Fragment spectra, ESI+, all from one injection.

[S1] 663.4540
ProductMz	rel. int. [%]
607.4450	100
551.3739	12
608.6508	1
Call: The ion is C42H64O4P+. A better scan would help confirm this. Some main peaks are unassigned, so the spectrum may be mixed. Elutes at 4254 s.

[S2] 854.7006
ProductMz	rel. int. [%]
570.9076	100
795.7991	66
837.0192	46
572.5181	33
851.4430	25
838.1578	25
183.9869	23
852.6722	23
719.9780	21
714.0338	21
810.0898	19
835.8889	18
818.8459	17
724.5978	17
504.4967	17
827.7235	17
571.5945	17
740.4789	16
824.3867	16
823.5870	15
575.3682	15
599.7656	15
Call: Ion formula probably C50H97NO7P+. Elutes at 4263 s.

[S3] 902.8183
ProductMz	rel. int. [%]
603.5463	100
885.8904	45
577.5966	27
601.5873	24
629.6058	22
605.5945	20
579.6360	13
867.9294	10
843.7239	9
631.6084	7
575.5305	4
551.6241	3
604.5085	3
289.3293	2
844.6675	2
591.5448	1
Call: The ion is C57H108NO6+. Elutes at 4265 s.

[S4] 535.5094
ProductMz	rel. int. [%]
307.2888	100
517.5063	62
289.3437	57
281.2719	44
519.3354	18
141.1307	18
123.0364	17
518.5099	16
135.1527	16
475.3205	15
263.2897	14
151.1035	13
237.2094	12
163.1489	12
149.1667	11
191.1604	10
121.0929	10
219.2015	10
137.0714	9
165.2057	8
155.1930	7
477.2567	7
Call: Small ions: 163.1489 C12H19+, 137.0714 C7H9N2O+. Elutes at 4273 s.

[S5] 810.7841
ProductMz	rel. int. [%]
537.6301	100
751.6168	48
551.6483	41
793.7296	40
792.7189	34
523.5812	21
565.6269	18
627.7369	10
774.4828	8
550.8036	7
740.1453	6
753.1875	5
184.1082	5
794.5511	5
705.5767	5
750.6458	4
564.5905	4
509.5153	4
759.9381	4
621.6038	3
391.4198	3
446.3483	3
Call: Ion formula probably C51H102NO5+. The selected precursor is its M+2 isotope peak. Elutes at 4275 s.

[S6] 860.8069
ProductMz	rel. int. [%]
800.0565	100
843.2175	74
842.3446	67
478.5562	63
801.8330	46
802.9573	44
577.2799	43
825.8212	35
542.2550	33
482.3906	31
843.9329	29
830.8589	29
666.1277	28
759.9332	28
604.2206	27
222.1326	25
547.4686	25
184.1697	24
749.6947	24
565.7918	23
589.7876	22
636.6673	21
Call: Ion formula probably C55H106NO5+. This ion alone may not settle the call. Elutes at 4276 s.

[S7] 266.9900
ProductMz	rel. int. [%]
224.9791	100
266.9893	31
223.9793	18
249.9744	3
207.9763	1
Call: Reads as inorganic or metal-containing ion. Estimated probability 0.80. Elutes at 4289 s.

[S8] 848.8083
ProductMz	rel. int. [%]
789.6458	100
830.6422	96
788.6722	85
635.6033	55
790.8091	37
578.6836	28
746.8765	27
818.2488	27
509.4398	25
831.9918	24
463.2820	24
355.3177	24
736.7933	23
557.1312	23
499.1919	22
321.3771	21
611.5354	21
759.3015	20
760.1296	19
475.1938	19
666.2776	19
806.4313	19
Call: Ion formula probably C54H106NO5+. Elutes at 4300 s.

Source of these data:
Organism or sample type: Homo sapiens
Acquired on: LTQ Orbitrap Velos
Material: cultured lung cells, lipid extract
Strain: Calu-3
Time: 0 h
Treatment: mock infection
Extract: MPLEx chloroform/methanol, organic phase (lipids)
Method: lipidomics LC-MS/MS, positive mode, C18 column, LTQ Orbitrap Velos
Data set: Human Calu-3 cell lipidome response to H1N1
